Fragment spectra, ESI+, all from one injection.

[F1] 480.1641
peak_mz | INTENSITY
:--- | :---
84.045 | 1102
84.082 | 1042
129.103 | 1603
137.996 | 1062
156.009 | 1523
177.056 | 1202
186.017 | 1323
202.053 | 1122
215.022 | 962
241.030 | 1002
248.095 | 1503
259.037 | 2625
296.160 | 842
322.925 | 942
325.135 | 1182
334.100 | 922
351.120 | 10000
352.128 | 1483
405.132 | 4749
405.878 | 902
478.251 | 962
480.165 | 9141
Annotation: Best ion formula, uncertain: C18H30N3O10S+. Estimated probability 0.58. Retention 250 s.
Peaks: 480.165 C18H30N3O10S+ precursor; 405.132 C16H25N2O8S+; 351.120 C13H23N2O7S+; 296.160 C14H22N3O4+; 248.095 C10H18NO4S+; 215.022 C5H11O7S+; 202.053 C8H12NO3S+; 129.103 C6H13N2O+; 84.045 C4H6NO+

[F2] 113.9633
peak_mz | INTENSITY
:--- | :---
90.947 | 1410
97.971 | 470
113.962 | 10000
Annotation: Reads as inorganic or metal-containing ion. A better scan would help confirm this. Estimated probability 0.56. Retention 256 s.

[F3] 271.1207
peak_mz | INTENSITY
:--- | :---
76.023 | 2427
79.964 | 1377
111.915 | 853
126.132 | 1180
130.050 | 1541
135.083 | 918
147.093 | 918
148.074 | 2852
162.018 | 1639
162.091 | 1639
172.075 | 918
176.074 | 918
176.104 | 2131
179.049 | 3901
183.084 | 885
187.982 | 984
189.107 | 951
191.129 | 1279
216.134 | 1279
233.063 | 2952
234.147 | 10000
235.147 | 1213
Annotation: No annotation. Retention 259 s.

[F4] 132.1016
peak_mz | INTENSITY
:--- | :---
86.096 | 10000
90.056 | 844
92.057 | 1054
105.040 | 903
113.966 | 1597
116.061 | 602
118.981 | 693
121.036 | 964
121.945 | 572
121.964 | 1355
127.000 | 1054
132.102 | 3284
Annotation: Tentatively Leucine, CC(C)CC(N)C(=O)O or a related isomer (C6H13NO2, [M+H]+). Likely class: Carboxylic acids and derivatives. A better scan would help confirm this. Estimated probability 0.56. Retention 259 s.
Structure candidates for C6H13NO2 [M+H]+, most likely first: Leucine, CC(C)CC(N)C(=O)O 0.56; Isoleucine, CCC(C)C(N)C(=O)O 0.06; other 0.38
Peaks: 132.102 C6H14NO2+ precursor; 90.056 C3H8NO2+; 86.096 C5H12N+

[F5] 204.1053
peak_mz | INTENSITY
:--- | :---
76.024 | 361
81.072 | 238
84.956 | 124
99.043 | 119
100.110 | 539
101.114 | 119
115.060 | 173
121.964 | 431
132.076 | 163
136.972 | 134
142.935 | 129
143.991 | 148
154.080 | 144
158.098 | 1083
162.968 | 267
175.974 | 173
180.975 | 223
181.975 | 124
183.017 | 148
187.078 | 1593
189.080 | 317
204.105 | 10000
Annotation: Best ion formula, uncertain: C9H18NO2S+. Retention 260 s.

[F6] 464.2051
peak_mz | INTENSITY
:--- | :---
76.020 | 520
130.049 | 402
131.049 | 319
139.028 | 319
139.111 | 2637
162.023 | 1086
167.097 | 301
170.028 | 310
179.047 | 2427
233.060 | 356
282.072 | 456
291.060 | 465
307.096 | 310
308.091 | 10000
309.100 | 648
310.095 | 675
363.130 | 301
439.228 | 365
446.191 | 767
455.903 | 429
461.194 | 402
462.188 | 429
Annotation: [M+H]+ of C19H33N3O8S; probably 4-hydroxynonenal glutathione, CCCCCC(O)C(CC=O)SCC(NC(=O)CCC(N)C(=O)O)C(=O)NCC(=O)O or a near isomer. Likely class: Carboxylic acids and derivatives. Estimated probability 0.80. Retention 264 s.
Structure candidates for C19H33N3O8S [M+H]+, most likely first: GSHNA, CCCCCC1OC(O)CC1SCC(NC(=O)CCC(N)C(=O)O)C(=O)NCC(=O)O 0.30; 4-hydroxynonenal glutathione, CCCCCC(O)C(CC=O)SCC(NC(=O)CCC(N)C(=O)O)C(=O)NCC(=O)O 0.24; other 0.46
Peaks: 309.100 C12H21O7S+; 308.091 C10H18N3O6S+; 162.023 C8H6N2S+•; 139.111 C9H15O+; 130.049 C5H8NO3+

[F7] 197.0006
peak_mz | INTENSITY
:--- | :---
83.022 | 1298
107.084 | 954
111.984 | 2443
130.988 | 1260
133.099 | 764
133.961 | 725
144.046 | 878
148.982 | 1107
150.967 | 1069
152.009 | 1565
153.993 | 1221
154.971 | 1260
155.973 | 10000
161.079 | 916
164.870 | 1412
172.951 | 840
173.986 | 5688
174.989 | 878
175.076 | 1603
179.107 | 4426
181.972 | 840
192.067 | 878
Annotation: Best ion formula, uncertain: C7H5N2O3S+. A better scan would help confirm this. Much of the strong signal is not assigned to this ion. Retention 264 s.

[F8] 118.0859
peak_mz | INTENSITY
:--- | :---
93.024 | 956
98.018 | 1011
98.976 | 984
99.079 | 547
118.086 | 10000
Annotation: The ion is C5H12NO2+. Retention 266 s.

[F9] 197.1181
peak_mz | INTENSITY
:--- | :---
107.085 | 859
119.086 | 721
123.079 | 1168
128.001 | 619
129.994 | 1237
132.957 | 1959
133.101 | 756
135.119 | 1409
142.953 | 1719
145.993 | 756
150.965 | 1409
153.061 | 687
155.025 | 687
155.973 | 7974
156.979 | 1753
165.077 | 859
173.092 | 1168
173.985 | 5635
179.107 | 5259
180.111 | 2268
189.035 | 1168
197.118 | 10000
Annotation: The ion is C11H17O3+. A better scan would help confirm this. Much of the strong signal is not assigned to this ion. Retention 266 s.

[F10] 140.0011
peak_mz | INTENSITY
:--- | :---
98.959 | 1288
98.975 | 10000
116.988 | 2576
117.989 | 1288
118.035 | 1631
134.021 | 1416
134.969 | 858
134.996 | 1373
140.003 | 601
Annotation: Reads as inorganic or metal-containing ion. Estimated probability 0.80. Retention 270 s.

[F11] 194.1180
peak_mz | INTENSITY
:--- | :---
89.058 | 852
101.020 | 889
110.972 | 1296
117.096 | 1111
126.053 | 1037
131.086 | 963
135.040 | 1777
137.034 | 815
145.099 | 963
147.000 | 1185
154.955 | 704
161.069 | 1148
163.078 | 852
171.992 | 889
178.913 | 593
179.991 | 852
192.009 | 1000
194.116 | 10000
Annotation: Best ion formula, uncertain: C11H16NO2+. A better scan would help confirm this. Retention 274 s.

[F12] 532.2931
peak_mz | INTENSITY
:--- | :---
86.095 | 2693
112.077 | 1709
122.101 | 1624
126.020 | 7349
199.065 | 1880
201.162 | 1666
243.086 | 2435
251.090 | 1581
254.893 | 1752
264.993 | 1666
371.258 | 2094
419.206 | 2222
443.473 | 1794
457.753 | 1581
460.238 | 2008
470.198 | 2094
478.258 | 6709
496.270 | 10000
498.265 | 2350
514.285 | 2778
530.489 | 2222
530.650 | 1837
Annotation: Best ion formula, uncertain: C26H46NO8S+. Retention 280 s.

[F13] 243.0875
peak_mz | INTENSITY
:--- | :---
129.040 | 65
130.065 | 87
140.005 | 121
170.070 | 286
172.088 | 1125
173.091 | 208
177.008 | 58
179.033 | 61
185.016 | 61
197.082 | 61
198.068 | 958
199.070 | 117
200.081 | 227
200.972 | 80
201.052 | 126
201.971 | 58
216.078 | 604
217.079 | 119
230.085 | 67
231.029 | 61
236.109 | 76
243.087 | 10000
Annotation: Tentatively lumichrome, Cc1cc2nc3[nH]c(=O)[nH]c(=O)c3nc2cc1C (C12H10N4O2, [M+H]+). Retention 281 s.

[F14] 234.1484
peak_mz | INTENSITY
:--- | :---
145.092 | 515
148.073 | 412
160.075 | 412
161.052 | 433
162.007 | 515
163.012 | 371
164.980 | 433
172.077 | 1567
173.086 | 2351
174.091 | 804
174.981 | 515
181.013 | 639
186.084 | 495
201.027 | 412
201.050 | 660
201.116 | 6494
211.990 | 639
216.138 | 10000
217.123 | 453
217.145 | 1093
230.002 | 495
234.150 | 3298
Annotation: Best ion formula, uncertain: C14H20NO2+. The call may need more than this one scan. Estimated probability 0.74. Retention 285 s.
Peaks: 234.150 C14H20NO2+ precursor; 217.145 C14H19NO+•; 217.123 C14H17O2+; 216.138 C14H18NO+; 201.116 C13H15NO+•; 160.075 C10H10NO+

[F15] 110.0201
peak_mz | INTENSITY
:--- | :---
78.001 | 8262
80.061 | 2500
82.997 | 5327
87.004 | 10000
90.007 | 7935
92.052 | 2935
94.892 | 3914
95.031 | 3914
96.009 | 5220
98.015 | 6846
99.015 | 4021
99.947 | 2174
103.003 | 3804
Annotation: Not annotated. Retention 286 s.

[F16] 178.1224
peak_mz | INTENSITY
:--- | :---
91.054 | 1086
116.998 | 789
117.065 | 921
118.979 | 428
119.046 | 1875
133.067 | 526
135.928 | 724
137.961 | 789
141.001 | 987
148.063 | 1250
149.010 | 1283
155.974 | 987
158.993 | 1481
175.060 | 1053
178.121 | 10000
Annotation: Best ion formula, uncertain: C11H16NO+. Retention 289 s.

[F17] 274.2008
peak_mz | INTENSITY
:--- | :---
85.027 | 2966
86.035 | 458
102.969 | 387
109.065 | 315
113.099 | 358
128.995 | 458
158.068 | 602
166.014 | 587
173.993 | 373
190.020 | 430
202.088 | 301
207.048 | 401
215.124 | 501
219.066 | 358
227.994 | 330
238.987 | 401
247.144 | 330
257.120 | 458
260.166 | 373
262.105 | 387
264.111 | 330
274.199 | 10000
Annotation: The ion is C14H28NO4+. Retention 291 s.

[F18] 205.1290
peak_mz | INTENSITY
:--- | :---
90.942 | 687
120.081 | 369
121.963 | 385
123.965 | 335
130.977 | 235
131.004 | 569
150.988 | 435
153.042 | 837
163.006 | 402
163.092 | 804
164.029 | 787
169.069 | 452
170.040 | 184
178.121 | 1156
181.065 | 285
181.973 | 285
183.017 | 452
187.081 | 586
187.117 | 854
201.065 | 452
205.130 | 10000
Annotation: Losses from the precursor: H2O to 187.117. Retention 293 s.

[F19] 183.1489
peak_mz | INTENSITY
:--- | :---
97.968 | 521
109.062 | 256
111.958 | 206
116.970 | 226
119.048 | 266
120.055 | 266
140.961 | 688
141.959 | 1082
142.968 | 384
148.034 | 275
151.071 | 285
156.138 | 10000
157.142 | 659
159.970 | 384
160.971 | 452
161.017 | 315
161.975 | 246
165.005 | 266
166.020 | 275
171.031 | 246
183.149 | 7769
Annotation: Ion C10H19N2O+, likely [M+H]+ of C10H18N2O; structure open. A better scan would help confirm this. Estimated probability 0.92. Retention 295 s.
Peaks: 183.149 C10H19N2O+ precursor; 156.138 C9H18NO+

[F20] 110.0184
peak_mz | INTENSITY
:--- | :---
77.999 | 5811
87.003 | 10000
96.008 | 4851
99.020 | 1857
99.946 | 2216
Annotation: Reads as magnesium adduct ion (MgC2H7O2Na+). A better scan would help confirm this. Estimated probability 0.75. Retention 297 s.

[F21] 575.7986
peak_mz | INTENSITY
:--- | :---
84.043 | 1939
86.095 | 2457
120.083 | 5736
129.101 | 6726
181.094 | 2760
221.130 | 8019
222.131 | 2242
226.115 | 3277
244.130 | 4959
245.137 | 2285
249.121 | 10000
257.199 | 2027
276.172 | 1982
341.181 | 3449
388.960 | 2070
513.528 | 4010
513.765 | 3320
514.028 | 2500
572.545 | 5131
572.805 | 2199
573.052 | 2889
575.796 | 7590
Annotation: Unassigned. Retention 301 s.

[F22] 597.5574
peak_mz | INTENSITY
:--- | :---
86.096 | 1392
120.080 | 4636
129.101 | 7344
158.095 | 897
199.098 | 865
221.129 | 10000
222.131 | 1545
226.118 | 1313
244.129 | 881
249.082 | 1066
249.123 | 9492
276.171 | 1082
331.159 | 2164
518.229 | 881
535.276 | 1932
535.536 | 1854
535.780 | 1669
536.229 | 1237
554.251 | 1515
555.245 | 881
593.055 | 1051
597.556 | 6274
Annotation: Tentative formulas, best first: C36H73N2O4+ 0.26. Retention 301 s.

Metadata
Source: Mus musculus
Acquired on: maXis
Study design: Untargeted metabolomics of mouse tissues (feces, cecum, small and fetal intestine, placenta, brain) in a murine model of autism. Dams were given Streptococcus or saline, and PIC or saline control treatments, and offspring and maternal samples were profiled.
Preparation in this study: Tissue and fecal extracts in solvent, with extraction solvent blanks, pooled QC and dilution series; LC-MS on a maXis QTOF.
Data set: CalTech murine model autism study
MassIVE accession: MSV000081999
